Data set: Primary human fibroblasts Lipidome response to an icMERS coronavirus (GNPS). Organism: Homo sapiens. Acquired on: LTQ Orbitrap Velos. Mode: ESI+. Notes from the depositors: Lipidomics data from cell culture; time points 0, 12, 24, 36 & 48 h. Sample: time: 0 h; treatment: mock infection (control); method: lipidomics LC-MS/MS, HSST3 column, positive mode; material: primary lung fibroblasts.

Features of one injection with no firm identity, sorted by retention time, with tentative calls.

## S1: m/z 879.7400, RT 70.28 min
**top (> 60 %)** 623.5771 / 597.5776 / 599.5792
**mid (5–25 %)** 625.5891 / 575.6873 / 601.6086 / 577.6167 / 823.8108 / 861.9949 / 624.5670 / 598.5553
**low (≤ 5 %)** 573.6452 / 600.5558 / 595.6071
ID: C55H100NaO6+; most likely C55H100O6 as [M+Na]+. No structure assigned. This scan alone may not settle the call.

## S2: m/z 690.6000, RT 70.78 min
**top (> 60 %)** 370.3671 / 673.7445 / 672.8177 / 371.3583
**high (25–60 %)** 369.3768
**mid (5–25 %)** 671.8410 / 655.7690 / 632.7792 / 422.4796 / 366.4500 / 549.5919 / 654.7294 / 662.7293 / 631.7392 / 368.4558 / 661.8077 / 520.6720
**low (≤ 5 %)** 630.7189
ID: Assigned ions: 549.5919 C38H77O+, 370.3671 C23H48NO2+. Best ion formula, uncertain: C43H80NO5+.

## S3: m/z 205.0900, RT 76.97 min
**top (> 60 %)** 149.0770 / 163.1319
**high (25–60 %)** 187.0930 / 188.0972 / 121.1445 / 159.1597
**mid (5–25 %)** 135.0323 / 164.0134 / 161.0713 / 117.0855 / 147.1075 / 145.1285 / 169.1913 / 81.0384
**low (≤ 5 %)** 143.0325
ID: No confident formula. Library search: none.

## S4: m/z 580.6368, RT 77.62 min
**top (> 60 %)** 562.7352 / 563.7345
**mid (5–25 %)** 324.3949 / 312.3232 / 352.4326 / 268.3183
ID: Reads as inorganic or metal-containing ion.

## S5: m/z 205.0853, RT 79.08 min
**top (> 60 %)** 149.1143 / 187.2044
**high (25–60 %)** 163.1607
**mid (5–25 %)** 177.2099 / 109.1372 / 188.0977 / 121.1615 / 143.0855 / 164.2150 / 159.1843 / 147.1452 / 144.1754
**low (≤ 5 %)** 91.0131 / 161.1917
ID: By mass alone: 143.0855 C11H11+. No confident formula. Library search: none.

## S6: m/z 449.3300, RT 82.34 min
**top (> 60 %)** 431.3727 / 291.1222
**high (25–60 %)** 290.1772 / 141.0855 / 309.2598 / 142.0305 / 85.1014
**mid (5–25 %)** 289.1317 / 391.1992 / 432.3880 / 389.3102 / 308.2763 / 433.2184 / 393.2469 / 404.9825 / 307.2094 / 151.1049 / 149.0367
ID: Neutral losses: C2H4O2 to 389.3102. By mass alone: 85.1014 C6H13+. No confident formula. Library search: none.

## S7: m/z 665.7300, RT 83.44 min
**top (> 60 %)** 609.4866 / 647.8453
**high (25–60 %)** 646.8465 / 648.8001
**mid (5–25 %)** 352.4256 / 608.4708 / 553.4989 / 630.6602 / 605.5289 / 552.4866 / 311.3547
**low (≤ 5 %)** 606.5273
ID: Reads as inorganic or metal-containing ion. This scan alone may not settle the call.

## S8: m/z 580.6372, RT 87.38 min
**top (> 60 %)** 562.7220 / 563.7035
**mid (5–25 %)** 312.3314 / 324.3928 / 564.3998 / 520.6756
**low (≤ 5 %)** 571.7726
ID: Reads as inorganic or metal-containing ion.
